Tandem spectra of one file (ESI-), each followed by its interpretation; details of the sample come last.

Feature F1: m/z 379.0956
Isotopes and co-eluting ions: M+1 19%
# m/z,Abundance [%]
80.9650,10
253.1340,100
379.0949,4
Tentative formulas, best first: C17H19N2O6S-, score 0.38. Elutes at 242 s. CE 30.

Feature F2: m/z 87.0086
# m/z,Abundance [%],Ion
41.0032,2,C2HO-
43.0189,6,C2H3O-
49.8643,1,
87.0086,100,C3H3O3- precursor
Composition C3H3O3-; not identified further. Confidence 1.00. Elutes at 241 s. CE 30.

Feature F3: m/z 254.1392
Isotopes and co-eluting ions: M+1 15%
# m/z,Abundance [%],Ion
74.0246,100,C2H4NO2-
254.1394,13,C13H20NO4- precursor
Ion formula probably C13H20NO4-. This scan alone may not settle the call. Confidence 0.79. Elutes at 235 s. CE 30.

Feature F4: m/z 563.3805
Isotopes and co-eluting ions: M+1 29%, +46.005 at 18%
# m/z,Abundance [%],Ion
131.0823,1,C5H11N2O2-
173.1040,5,C6H13N4O2-
503.3489,1,C29H47N2O5-
521.3584,9,C29H49N2O6-
546.3551,1,C30H48N3O6-
563.3790,100,C30H51N4O6- precursor
[M-H]- of C30H52N4O6; probably Arg-CA, CC(CCC(=O)NC(CCCNC(=N)N)C(=O)O)C1CCC2C3C(O)CC4CC(O)CCC4(C)C3CC(O)C12C or a near isomer. Likely class: Steroids and steroid derivatives. Confidence 0.88. Elutes at 245 s. CE 30.

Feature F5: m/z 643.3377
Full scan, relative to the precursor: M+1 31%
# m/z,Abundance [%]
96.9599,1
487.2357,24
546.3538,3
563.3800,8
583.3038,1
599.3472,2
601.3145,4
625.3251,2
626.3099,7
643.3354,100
Losses from the precursor: NH3 to 626.3099, SO3 to 563.3800. Tentative formulas, best first: C30H51N4O9S-, score 0.49. Elutes at 243 s. CE 30.

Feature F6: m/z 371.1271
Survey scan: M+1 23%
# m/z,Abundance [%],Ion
79.9573,2,
80.9651,3,HO3S-
164.8360,1,
245.1655,1,C15H21N2O-
247.0336,1,
291.1706,7,C16H23N2O3-
371.1266,100,C16H23N2O6S- precursor
Ion formula probably C16H23N2O6S-. Confidence 0.53. Elutes at 230 s. CE 30.

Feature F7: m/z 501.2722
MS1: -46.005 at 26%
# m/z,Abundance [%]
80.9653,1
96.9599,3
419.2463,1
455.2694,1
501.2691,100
Ion formula probably C25H42NO7S-. What was isolated is the M+1 isotope of that ion. Confidence 0.53. Elutes at 235 s. CE 30.

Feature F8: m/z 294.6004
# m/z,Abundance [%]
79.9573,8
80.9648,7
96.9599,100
Reads as inorganic or metal-containing ion. This scan alone may not settle the call. Confidence 0.78. Elutes at 239 s. CE 30.

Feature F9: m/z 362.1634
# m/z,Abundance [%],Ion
80.9649,1,HO3S-
124.0073,1,C2H6NO3S-
362.1630,100,C16H28NO6S- precursor
Ion formula probably C16H28NO6S-. Confidence 0.81. Elutes at 245 s. CE 30.

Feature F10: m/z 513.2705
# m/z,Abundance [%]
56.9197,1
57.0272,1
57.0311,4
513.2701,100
Composition C26H41O10-; not identified further. Another ion of the same compound would help confirm this. Elutes at 245 s. CE 30.

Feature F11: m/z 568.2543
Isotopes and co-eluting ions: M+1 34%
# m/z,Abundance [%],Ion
500.2674,100,C25H42NO7S-
501.2699,3,
Ion formula probably C26H43NNaO9S-. Another ion of the same compound would help confirm this. Confidence 0.50. Elutes at 228 s. CE 30.

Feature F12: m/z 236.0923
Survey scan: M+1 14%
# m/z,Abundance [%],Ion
79.9575,12,
80.9650,8,
88.0402,100,C3H6NO2-
91.0552,8,C7H7-
101.9408,24,
145.9306,25,
147.0446,13,C9H7O2-
164.0716,5,C9H10NO2-
196.0287,3,
236.0923,64,C12H14NO4- precursor
[M-H]- of C12H15NO4; best candidate, uncertain: 1-carboxyethylphenylalanine, CC(NC(Cc1ccccc1)C(=O)O)C(=O)O. Likely class: Carboxylic acids and derivatives. This scan alone may not settle the call. Confidence 0.66. Elutes at 231 s. CE 30.
Candidates for C12H15NO4 [M-H]-, with the chance of each: 0.66 1-carboxyethylphenylalanine, CC(NC(Cc1ccccc1)C(=O)O)C(=O)O; 0.09 N-lactoyl-phenylalanine, CC(O)C(=O)NC(Cc1ccccc1)C(=O)O; 0.25 not listed

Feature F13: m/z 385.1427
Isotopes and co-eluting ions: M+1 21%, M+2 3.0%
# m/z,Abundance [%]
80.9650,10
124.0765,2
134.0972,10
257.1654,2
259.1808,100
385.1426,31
Tentative formulas, best first: C17H25N2O6S-, score 0.64. If right, neutral C17H26N2O6S, [M-H]-. If C17H25N2O6S-: assigned ions: 259.1808 C16H23N2O-, 134.0972 C9H12N-, 80.9650 HO3S-. Elutes at 231 s. CE 30.

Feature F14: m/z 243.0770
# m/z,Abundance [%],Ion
57.0344,7,C3H5O-
59.0137,100,C2H3O2-
74.0246,8,C2H4NO2-
100.0038,39,C3H2NO3-
139.1125,32,
142.0660,45,C10H8N-
181.1232,14,
183.1023,35,
199.1336,22,
225.1129,17,
Ion formula probably C13H11N2O3-. The call may need more than this one scan. Confidence 0.84. The spectrum may be mixed. Elutes at 235 s. CE 30.
Candidates for C13H12N2O3 [M-H]-, with the chance of each: 0.20 Indolyl-3-acryloylglycine, O=C(O)CNC(=O)C=Cc1c[nH]c2ccccc12; 0.15 2-[3-(1H-indol-2-yl)prop-2-enoylamino]acetic acid, O=C(O)CNC(=O)C=Cc1cc2ccccc2[nH]1; 0.06 2-[(2-quinolin-2-ylacetyl)amino]acetic acid, O=C(O)CNC(=O)Cc1ccc2ccccc2n1; 0.05 5-[(1R)-1-(1H-indol-3-yl)ethyl]-1,3-oxazolidine-2,4-dione, CC(c1c[nH]c2ccccc12)C1OC(=O)NC1=O; 0.54 not listed

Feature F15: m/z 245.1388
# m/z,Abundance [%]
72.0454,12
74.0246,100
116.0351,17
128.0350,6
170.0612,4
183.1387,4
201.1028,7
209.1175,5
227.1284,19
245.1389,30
C12H21O5-; most likely C12H22O5 as [M-H]-. No structure assigned. Some main peaks are unassigned, so the spectrum may be mixed. The spectrum may be mixed. Elutes at 237 s. CE 30.

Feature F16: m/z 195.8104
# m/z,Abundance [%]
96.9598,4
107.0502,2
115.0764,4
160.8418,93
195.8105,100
Reads as inorganic or metal-containing ion. This scan alone may not settle the call. Confidence 0.78. Elutes at 230 s. CE 30.

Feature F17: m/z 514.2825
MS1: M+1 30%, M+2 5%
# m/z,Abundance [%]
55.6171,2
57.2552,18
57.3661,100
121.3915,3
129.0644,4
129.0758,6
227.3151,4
Ion formula probably C26H44NO7S-. This scan alone may not settle the call. Some main peaks are unassigned, so the spectrum may be mixed. Elutes at 238 s. CE 30.

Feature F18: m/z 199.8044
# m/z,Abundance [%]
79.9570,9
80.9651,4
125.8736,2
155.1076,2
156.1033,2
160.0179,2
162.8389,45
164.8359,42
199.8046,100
Reads as inorganic or metal-containing ion. Confidence 0.80. Elutes at 240 s. CE 30.

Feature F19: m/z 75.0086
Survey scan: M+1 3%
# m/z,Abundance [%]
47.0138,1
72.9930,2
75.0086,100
Composition C2H3O3-; not identified further. This scan alone may not settle the call. Elutes at 226 s. CE 30.

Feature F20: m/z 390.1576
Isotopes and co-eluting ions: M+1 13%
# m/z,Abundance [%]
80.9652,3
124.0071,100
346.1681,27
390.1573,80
Losses from the precursor: CO2 to 346.1681. Tentative formulas, best first: C17H28NO7S-, score 0.68; C19H25N3O4P-, score 0.32. If right, neutral C17H29NO7S, [M-H]-. If C17H28NO7S-: assigned ions: 346.1681 C16H28NO5S-, 124.0071 C2H6NO3S-. Elutes at 240 s. CE 30.

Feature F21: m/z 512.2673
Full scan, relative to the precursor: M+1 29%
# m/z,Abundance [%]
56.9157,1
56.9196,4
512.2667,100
Ion formula probably C26H42NO7S-. Another ion of the same compound would help confirm this. Elutes at 245 s. CE 30.

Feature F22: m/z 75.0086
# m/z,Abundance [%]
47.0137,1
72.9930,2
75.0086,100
Composition C2H3O3-; not identified further. This scan alone may not settle the call. Elutes at 234 s. CE 30.

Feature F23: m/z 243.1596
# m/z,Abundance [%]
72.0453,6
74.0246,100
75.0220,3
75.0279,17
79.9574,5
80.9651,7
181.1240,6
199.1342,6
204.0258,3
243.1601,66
Ion formula probably C13H23O4-. Some main peaks are unassigned, so the spectrum may be mixed. The spectrum may be mixed. Elutes at 225 s. CE 30.

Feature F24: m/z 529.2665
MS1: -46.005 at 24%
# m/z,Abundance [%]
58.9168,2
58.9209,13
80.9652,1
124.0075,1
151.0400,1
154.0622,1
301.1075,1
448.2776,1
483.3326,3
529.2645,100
Ion formula probably C26H42NO8S-. What was isolated is the M+1 isotope of that ion. Elutes at 233 s. CE 30.

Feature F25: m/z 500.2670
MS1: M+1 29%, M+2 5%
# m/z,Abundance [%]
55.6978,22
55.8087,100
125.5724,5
Ion formula probably C25H42NO7S-. This scan alone may not settle the call. Some main peaks are unassigned, so the spectrum may be mixed. Elutes at 227 s. CE 30.

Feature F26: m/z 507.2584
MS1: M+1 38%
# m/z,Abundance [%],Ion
59.0138,4,C2H3O2-
73.0293,17,C3H5O2-
85.0293,18,C4H5O2-
87.0086,100,C3H3O3-
95.0140,4,
103.0398,16,C4H7O3-
113.0242,10,C5H5O3-
115.0035,13,C4H3O4-
157.0141,15,C6H5O5-
175.0244,33,C6H7O6-
C27H39O9-; most likely C27H40O9 as [M-H]-. No structure assigned. This scan alone may not settle the call. Confidence 0.78. Elutes at 231 s. CE 30.

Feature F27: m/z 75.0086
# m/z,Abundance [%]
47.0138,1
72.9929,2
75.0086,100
Composition C2H3O3-; not identified further. This scan alone may not settle the call. Elutes at 230 s. CE 30.

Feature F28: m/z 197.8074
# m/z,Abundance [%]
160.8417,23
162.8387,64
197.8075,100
Reads as inorganic or metal-containing ion. This scan alone may not settle the call. Confidence 0.78. Elutes at 229 s. CE 30.

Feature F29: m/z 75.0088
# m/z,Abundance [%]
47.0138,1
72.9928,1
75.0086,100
Composition C2H3O3-; not identified further. This scan alone may not settle the call. Elutes at 242 s. CE 30.

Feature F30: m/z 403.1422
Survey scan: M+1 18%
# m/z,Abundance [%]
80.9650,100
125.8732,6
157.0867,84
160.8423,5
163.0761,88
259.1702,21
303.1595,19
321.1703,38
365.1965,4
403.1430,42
Tentative formulas, best first: C18H27O8S-, score 0.84. If right, neutral C18H28O8S, [M-H]-. If C18H27O8S-: assigned ions: 321.1703 C18H25O5-, 303.1595 C18H23O4-, 259.1702 C17H23O2-, 163.0761 C10H11O2-, 157.0867 C8H13O3-, 80.9650 HO3S-. Elutes at 227 s. CE 30.

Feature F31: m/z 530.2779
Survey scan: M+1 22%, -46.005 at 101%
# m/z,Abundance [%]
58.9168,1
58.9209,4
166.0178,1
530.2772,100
Ion formula probably C26H44NO8S-. This scan alone may not settle the call. Elutes at 245 s. CE 30.

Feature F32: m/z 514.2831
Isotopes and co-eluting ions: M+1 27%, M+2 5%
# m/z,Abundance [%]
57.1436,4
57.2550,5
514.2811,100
Ion formula probably C26H44NO7S-. This scan alone may not settle the call. Elutes at 245 s. CE 30.

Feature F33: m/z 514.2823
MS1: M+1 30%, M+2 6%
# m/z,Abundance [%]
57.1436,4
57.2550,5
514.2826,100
Ion formula probably C26H44NO7S-. This scan alone may not settle the call. Elutes at 240 s. CE 30.

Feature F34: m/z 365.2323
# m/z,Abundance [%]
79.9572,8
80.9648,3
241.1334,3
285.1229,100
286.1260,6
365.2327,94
Ion formula probably C21H33O5-. Another ion of the same compound would help confirm this. The spectrum may be mixed. Elutes at 242 s. CE 30.

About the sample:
Source: Mus musculus
Acquired on: Thermo Orbitrap Exploris 120
Run details: strain: C57BL/6J; extract: 80% methanol-water; time: 8 weeks; material: ileal contents; treatment: saline control (gavage); dose: 0 mg/kg
Title: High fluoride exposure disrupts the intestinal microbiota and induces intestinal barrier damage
